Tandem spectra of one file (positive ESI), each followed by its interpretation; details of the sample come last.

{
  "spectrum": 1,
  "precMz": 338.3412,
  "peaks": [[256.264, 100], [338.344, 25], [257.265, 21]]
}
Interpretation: [M+H]+ of C22H43NO; probably N-cyclohexylhexadecanamide, CCCCCCCCCCCCCCCC(=O)NC1CCCCC1 or a near isomer. Class: Fatty Acyls. (p = 0.75). Eluted at 5.6 min.
Chance of each structure for C22H43NO [M+H]+: N-cyclohexylhexadecanamide, CCCCCCCCCCCCCCCC(=O)NC1CCCCC1 0.75; none of these 0.25
Fragment ions: m/z 338.344 C22H44NO+ precursor; m/z 256.264 C16H34NO+ loss of C6H10

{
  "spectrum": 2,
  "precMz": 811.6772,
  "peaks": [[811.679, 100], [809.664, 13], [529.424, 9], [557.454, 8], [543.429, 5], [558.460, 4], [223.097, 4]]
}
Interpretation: Best ion formula, uncertain: C50H92NaO6+. (p = 0.70). Eluted at 8.3 min.
Fragment ions: m/z 811.679 C50H92NaO6+ precursor; m/z 223.097 C12H15O4+

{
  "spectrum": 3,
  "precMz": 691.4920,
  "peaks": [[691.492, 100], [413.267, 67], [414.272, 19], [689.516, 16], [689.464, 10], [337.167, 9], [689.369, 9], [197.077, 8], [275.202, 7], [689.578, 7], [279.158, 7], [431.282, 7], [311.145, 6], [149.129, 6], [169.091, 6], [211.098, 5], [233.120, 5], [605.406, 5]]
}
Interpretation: Composition C42H68NaO6+; not identified further. This ion alone may not settle the call. Eluted at 5.8 min.

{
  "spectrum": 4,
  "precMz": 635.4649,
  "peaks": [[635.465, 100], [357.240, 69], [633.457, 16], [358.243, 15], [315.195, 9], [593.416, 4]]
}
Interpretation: Ion C39H64NaO5+, likely [M+Na]+ of C39H64O5; structure open. (p = 0.84). Eluted at 7.2 min.
Fragment ions: m/z 635.465 C39H64NaO5+ precursor; m/z 593.416 C36H58NaO5+ loss of C3H6; m/z 357.240 C21H34NaO3+; m/z 315.195 C20H27O3+

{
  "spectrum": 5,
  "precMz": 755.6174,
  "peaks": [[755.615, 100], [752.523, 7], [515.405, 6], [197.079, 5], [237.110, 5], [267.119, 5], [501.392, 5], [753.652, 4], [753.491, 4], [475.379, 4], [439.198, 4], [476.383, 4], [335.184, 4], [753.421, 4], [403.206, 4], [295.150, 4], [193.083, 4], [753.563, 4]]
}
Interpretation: Best ion formula, uncertain: C46H84NaO6+. (p = 0.73). Eluted at 6.9 min.
Fragment ions: m/z 755.615 C46H84NaO6+ precursor; m/z 515.405 C31H56NaO4+; m/z 475.379 C30H51O4+; m/z 335.184 C19H27O5+; m/z 295.150 C14H24NaO5+; m/z 267.119 C12H20NaO5+; m/z 237.110 C11H18NaO4+; m/z 197.079 C8H14NaO4+; m/z 193.083 C9H14NaO3+

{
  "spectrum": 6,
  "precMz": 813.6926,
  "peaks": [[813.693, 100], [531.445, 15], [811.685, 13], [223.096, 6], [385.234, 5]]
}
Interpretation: Best ion formula, uncertain: C52H93O6+. This scan alone may not settle the call. Eluted at 8.9 min.

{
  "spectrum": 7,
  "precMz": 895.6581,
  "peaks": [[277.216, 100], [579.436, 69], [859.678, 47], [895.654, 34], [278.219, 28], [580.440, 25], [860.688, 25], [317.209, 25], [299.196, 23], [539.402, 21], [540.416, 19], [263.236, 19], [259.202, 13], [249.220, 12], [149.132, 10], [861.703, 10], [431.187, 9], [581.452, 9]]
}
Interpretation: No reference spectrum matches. Formula: undetermined. Neutral losses: HCl to 859.678. By mass alone: 149.132 C11H17+. Eluted at 6.1 min.

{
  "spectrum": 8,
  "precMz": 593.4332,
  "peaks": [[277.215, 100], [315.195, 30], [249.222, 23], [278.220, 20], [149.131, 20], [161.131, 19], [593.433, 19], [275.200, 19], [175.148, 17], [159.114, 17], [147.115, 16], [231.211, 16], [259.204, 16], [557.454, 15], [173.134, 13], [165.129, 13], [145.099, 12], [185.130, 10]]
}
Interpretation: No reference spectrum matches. Formula: undetermined. Neutral losses: HCl to 557.454. Eluted at 6.0 min.

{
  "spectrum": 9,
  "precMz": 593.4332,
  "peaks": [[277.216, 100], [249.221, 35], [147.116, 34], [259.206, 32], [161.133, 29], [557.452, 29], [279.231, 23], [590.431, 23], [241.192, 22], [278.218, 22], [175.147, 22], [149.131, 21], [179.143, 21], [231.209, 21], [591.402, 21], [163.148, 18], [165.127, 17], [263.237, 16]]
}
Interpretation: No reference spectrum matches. Formula: undetermined. By mass alone: 163.148 C12H19+, 161.133 C12H17+, 147.116 C11H15+. Eluted at 6.7 min.

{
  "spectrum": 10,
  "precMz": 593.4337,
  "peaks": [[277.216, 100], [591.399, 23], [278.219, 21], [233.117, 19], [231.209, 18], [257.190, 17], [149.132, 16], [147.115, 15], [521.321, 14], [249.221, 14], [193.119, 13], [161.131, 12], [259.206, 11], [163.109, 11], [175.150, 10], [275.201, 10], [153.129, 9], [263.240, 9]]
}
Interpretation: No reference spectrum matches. Formula: undetermined. By mass alone: 149.132 C11H17+. Eluted at 5.4 min.

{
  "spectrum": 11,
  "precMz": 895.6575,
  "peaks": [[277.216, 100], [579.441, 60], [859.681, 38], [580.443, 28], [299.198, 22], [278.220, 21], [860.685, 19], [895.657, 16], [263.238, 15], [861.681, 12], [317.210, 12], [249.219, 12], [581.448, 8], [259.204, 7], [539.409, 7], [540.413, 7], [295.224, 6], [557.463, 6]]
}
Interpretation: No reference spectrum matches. Formula: undetermined. Neutral losses: HCl to 859.681. Eluted at 6.2 min.

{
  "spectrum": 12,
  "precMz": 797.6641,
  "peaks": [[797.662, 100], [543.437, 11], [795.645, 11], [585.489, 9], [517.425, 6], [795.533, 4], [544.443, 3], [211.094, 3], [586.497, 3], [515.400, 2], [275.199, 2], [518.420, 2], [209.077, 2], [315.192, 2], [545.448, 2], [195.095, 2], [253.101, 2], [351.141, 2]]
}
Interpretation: Best ion formula, uncertain: C49H90NaO6+. Eluted at 6.9 min.
Fragment ions: m/z 797.662 C49H90NaO6+ precursor; m/z 586.497 C38H66O4+•; m/z 585.489 C38H65O4+; m/z 517.425 C33H57O4+; m/z 315.192 C18H28NaO3+; m/z 275.199 C16H28NaO2+; m/z 211.094 C9H16NaO4+

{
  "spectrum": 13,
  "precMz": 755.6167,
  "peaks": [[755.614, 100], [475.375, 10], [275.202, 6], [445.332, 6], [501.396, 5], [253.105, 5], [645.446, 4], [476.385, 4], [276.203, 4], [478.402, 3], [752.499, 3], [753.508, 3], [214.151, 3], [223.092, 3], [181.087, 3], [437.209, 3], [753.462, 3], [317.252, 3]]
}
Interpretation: Best ion formula, uncertain: C46H84NaO6+. This scan alone may not settle the call. Eluted at 6.8 min.

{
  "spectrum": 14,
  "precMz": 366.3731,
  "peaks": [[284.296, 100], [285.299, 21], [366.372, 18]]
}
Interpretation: Composition C24H48NO+; not identified further. This scan alone may not settle the call. Eluted at 6.2 min.

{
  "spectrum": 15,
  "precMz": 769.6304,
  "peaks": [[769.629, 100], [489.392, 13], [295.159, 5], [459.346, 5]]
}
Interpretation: Best ion formula, uncertain: C47H86NaO6+. (p = 0.53). Eluted at 8.3 min.
Fragment ions: m/z 769.629 C47H86NaO6+ precursor; m/z 459.346 C29H47O4+

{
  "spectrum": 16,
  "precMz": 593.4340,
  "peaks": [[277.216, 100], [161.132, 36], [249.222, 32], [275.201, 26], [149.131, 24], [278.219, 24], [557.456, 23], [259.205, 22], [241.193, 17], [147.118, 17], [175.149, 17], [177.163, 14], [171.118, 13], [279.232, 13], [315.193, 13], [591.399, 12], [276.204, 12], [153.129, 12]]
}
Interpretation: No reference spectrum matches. Formula: undetermined. Neutral losses: HCl to 557.456. By mass alone: 161.132 C12H17+. Eluted at 5.9 min.

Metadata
Mass spectrometer: maXis
Material: synthetic acyl ester mixture with fatty acid C18:3
Method: LC-MS/MS, maXis Q-ToF, positive mode
Run type: standard
Dataset: Synthetic mixtures of acyl esters
Keywords: acyl esters, lipid
Accession: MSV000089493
